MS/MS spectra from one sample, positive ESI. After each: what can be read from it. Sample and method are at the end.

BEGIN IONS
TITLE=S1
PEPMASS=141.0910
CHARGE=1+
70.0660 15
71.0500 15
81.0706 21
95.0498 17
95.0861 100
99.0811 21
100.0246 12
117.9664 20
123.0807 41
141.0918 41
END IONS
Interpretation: Mass differences fit C2H2O to 99.0811, CH2O2 to 95.0861, C2H6O to 95.0498, C2H4O2 to 81.0706. Low-mass fragments fit 99.0811 C6H11O+, 95.0861 C7H11+, 95.0498 C6H7O+. Retention time: 107 s.

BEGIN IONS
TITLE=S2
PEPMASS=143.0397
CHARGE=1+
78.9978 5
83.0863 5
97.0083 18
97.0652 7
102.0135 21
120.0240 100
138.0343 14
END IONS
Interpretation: Low-mass fragments fit 97.0652 C6H9O+. Retention time: 133 s.

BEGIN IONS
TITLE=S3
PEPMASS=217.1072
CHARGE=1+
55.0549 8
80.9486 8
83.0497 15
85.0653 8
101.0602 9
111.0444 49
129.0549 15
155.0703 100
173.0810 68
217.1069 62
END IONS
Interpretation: [M+H]+ of C10H16O5; a weak lead is Lactone G (AA-DEG), O=C1CCCCC(=O)OCCOCCO1 or something close to it. Retention time: 169 s.
Annotated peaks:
55.0549 C4H7+
83.0497 C5H7O+
85.0653 C5H9O+
101.0602 C5H9O2+
111.0444 C6H7O2+
129.0549 C6H9O3+ (C4H8O2 lost)
155.0703 C8H11O3+ (C2H6O2 lost)
173.0810 C8H13O4+ (C2H4O lost)
217.1069 precursor
Possible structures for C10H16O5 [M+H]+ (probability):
Lactone G (AA-DEG), O=C1CCCCC(=O)OCCOCCO1, p=31%
something else, p=69%

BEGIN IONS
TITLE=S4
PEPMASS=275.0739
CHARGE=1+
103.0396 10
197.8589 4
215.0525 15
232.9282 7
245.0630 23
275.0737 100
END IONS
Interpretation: Tentative composition C9H16NaO8+. Retention time: 178 s.
Annotated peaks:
103.0396 C4H7O3+
215.0525 C7H12NaO6+ (C2H4O2 lost)
245.0630 C8H14NaO7+ (CH2O lost)
275.0737 precursor
Possible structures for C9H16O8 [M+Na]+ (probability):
acetyloxymethoxymethoxymethoxymethoxymethyl acetate, CC(=O)OCOCOCOCOCOC(C)=O, p=28%
something else, p=72%

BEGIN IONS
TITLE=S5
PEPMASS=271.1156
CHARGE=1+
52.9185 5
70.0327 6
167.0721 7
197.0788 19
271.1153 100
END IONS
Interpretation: Tentative composition C11H20NaO6+. Retention time: 181 s.
Annotated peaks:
197.0788 C8H14NaO4+ (C3H6O2 lost)
271.1153 precursor

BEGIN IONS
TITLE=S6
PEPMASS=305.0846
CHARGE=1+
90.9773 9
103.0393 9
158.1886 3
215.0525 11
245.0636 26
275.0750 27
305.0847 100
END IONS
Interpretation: Tentative composition C10H18NaO9+. Retention time: 195 s.
Annotated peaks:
103.0393 C4H7O3+
215.0525 C7H12NaO6+ (C3H6O3 lost)
245.0636 C8H14NaO7+ (C2H4O2 lost)
275.0750 C9H16NaO8+ (CH2O lost)
305.0847 precursor

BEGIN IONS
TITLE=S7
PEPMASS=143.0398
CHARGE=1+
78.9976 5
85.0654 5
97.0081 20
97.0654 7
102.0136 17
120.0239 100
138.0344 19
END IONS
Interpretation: Low-mass fragments fit 97.0654 C6H9O+. Retention time: 244 s.

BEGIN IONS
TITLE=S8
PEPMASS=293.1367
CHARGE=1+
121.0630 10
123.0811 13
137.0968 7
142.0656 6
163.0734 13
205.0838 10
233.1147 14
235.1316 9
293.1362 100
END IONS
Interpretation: Tentative composition C14H22NaO5+. A better scan would help confirm this. Retention time: 256 s.
Annotated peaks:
121.0630 C6H10NaO+
137.0968 C9H13O+
163.0734 C8H12NaO2+
205.0838 C10H14NaO3+ (C4H8O2 lost)
233.1147 C12H18NaO3+ (C2H4O2 lost)
235.1316 C12H20NaO3+ (C2H2O2 lost)
293.1362 precursor

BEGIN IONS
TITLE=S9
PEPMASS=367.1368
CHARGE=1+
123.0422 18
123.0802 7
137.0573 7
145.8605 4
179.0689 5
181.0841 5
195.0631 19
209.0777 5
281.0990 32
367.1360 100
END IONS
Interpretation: Composition C16H24NaO8+; not identified further. Retention time: 275 s.
Annotated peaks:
123.0422 C5H8NaO2+
137.0573 C6H10NaO2+
179.0689 C8H12NaO3+
181.0841 C8H14NaO3+
195.0631 C8H12NaO4+
367.1360 precursor

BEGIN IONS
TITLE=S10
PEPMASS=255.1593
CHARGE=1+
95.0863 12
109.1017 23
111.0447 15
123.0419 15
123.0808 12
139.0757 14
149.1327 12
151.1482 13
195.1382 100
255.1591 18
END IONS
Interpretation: Ion C14H23O4+, likely [M+H]+ of C14H22O4; structure open. Retention time: 283 s.
Annotated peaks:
95.0863 C7H11+
109.1017 C8H13+
111.0447 C6H7O2+
139.0757 C8H11O2+
149.1327 C11H17+
151.1482 C11H19+
195.1382 C12H19O2+ (C2H4O2 lost)
255.1591 precursor

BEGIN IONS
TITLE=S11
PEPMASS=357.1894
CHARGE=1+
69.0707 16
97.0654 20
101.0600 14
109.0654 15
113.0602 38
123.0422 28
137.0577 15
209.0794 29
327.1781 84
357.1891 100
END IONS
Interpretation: Low-mass fragments fit 113.0602 C6H9O2+, 109.0654 C7H9O+, 101.0600 C5H9O2+, 97.0654 C6H9O+. Retention time: 380 s.

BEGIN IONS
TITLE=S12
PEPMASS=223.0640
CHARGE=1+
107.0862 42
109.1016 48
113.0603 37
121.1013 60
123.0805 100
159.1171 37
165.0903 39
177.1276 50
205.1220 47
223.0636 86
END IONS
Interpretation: Low-mass fragments fit 113.0603 C6H9O2+, 107.0862 C8H11+. Retention time: 449 s.

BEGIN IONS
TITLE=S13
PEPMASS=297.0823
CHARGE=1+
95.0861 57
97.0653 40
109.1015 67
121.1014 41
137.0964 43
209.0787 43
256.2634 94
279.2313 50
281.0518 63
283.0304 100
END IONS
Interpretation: Low-mass fragments fit 97.0653 C6H9O+, 95.0861 C7H11+. Retention time: 449 s.

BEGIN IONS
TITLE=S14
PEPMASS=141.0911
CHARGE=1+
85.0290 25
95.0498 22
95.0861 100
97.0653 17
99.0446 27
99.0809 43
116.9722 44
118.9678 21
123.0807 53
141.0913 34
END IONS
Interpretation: Ion C8H13O2+, likely [M+H]+ of C8H12O2; structure open. Retention time: 471 s.
Annotated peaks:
85.0290 C4H5O2+ (C4H8 lost)
95.0498 C6H7O+ (C2H6O lost)
95.0861 C7H11+ (CH2O2 lost)
97.0653 C6H9O+ (C2H4O lost)
99.0446 C5H7O2+ (C3H6 lost)
99.0809 C6H11O+ (C2H2O lost)
141.0913 precursor

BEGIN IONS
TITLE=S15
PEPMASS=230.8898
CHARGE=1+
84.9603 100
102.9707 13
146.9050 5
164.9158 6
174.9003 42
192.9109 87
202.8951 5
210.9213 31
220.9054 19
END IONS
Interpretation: Reads as inorganic or metal-containing ion. Retention time: 718 s.

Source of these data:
Instrument: Q Exactive
Study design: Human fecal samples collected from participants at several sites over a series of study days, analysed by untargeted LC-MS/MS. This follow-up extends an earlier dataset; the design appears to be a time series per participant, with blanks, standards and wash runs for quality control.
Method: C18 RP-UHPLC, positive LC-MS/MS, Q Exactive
Run type: blank
Dataset: SEED - Hyperbaric Follow-Up Nov 2020
